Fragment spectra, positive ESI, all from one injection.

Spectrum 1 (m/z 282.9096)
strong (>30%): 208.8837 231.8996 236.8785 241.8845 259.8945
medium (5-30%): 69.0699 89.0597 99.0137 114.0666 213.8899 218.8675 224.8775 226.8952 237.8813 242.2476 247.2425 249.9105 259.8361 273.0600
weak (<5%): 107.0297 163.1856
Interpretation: Likely inorganic or metal-containing ion. Retention 8.0 min.

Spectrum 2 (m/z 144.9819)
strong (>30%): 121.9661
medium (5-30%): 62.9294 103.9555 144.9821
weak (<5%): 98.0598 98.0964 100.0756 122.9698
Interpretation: Likely inorganic or metal-containing ion. Retention 9.1 min.

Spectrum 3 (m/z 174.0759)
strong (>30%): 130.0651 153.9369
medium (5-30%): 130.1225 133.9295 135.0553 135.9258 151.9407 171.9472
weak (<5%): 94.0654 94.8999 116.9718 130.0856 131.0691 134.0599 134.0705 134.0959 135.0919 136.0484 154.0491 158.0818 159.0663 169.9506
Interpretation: Unassigned. Retention 8.7 min.

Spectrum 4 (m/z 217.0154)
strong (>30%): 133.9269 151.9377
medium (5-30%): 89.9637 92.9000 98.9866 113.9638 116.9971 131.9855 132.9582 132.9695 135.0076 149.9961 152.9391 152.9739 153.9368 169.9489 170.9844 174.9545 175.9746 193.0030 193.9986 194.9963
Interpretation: Likely inorganic or metal-containing ion. Retention 12.0 min.

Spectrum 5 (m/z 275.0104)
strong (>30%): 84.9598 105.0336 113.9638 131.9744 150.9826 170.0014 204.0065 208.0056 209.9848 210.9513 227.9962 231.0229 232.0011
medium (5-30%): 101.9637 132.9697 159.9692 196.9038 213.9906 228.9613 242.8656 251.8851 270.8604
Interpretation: Likely inorganic or metal-containing ion. Retention 12.1 min.

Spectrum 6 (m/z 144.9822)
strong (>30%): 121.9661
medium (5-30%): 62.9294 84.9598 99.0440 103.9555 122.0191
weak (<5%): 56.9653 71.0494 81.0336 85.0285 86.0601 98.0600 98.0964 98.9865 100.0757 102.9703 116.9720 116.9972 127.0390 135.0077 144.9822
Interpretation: Likely inorganic or metal-containing ion. Retention 12.1 min.

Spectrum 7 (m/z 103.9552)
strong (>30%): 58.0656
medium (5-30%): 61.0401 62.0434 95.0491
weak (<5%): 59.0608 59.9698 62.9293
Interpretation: No confident match or formula. Retention 11.1 min.

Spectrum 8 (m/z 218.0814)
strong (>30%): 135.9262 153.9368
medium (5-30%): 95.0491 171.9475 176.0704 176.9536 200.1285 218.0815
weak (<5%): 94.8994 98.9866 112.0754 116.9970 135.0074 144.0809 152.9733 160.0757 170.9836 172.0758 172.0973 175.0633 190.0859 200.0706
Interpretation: Ion formula probably C12H12NO3+. This spectrum alone may not be enough to confirm it. Some main peaks are unassigned, so the spectrum may be mixed. Retention 7.6 min.

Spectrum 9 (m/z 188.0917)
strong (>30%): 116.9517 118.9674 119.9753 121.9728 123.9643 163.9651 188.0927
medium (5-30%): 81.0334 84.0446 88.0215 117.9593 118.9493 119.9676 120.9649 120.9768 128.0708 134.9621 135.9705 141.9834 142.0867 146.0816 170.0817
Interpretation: Ion formula probably C8H14NO4+. Some main peaks are unassigned, so the spectrum may be mixed. Retention 8.6 min.

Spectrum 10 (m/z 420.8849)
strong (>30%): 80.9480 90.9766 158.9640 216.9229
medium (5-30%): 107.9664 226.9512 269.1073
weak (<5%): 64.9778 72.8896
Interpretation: Likely inorganic or metal-containing ion. Retention 11.8 min.

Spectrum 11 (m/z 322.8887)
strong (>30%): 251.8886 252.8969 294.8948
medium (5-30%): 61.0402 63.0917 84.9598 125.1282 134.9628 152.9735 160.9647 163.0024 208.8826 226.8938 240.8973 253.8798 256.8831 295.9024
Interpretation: Likely inorganic or metal-containing ion. Retention 12.4 min.

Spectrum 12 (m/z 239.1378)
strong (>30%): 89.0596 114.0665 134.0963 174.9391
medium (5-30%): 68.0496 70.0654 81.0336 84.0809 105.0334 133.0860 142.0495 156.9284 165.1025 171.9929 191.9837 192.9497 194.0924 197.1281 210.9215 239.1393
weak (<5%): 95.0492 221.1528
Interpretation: Neutral losses: C2H2O to 197.1281. Fragments with one fitting formula: 165.1025 C9H13N2O+, 142.0495 C6H8NO3+, 134.0963 C9H12N+, 133.0860 C6H13O3+, 89.0596 C4H9O2+, 84.0809 C5H10N+, 81.0336 C5H5O+, 70.0654 C4H8N+, 68.0496 C4H6N+. Retention 7.7 min.

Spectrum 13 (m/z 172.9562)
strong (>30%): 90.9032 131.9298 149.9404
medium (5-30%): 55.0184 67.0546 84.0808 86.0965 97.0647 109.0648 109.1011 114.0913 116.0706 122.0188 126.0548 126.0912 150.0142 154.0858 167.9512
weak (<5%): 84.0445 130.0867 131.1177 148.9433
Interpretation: Reads as iron adduct ion (FeC4H6N2Cl+). Retention 7.0 min.

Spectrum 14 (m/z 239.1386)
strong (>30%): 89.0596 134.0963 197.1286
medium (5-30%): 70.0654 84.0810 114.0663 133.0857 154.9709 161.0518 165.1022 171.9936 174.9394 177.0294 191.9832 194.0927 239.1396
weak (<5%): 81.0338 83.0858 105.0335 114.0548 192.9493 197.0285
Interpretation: Ion formula probably C12H19N2O3+. Retention 7.2 min.
Peak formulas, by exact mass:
- 70.0654 C4H8N+
- 81.0338 C5H5O+
- 84.0810 C5H10N+
- 105.0335 C7H5O+
- 134.0963 C9H12N+
- 165.1022 C9H13N2O+ (C3H6O2 lost)
- 197.1286 C10H17N2O2+ (C2H2O lost)
- 239.1396 precursor

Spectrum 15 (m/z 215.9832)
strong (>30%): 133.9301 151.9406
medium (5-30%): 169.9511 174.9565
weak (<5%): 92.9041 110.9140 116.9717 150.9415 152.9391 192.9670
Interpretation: Likely inorganic or metal-containing ion. Retention 11.9 min.

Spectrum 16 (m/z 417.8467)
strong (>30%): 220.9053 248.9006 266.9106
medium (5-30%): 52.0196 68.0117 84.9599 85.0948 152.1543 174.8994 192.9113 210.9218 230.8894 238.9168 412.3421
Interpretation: Likely inorganic or metal-containing ion. Retention 12.0 min.

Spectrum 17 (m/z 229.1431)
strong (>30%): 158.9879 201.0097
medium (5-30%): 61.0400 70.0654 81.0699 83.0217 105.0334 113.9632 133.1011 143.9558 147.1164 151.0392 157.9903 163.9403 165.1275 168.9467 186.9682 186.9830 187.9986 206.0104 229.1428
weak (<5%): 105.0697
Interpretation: Neutral losses: CH2O2 + H2O to 165.1275. Fragments with one fitting formula: 165.1275 C11H17O+, 81.0699 C6H9+, 70.0654 C4H8N+. Retention 12.3 min.

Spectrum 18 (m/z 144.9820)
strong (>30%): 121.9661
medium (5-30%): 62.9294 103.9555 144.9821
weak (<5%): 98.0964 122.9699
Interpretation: Likely inorganic or metal-containing ion. Retention 10.1 min.

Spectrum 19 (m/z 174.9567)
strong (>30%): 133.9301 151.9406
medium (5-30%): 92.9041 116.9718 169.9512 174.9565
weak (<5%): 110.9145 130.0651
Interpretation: Likely inorganic or metal-containing ion. Retention 11.9 min.

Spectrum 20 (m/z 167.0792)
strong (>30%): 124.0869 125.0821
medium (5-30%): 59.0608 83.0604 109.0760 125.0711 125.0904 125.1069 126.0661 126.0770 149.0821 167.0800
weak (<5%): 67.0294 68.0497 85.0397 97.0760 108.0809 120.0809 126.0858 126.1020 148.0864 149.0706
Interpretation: Fragments with one fitting formula: 126.0661 C5H8N3O+, 125.0821 C5H9N4+, 125.0711 C6H9N2O+, 83.0604 C4H7N2+, 59.0608 C2H7N2+. Retention 11.7 min.

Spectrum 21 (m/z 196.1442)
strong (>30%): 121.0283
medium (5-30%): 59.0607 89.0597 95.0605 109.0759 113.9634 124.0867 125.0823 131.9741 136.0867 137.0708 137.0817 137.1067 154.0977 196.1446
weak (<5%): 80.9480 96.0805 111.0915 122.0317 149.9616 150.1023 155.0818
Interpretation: Ion formula probably C10H18N3O+. A better scan would help confirm this. Some main peaks are unassigned, so the spectrum may be mixed. Retention 11.8 min.

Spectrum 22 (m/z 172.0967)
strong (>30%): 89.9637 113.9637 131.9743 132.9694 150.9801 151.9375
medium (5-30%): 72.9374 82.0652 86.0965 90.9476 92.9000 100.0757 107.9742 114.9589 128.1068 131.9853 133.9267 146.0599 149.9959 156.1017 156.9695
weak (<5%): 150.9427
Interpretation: Ion formula probably C8H14NO3+. Some main peaks are unassigned, so the spectrum may be mixed. Retention 12.5 min.

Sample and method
Source: Homo sapiens
Acquired on: Q Exactive
Preparation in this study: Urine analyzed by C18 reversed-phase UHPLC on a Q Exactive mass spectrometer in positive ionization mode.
Material: urine
Method: C18 RP-UHPLC positive mode, Q Exactive
Clinical group: type 1 diabetes
Dataset: SEED Grants - - Urine
Keywords: GNPS, Urine, SEED Grants, Metabolomics
Accession: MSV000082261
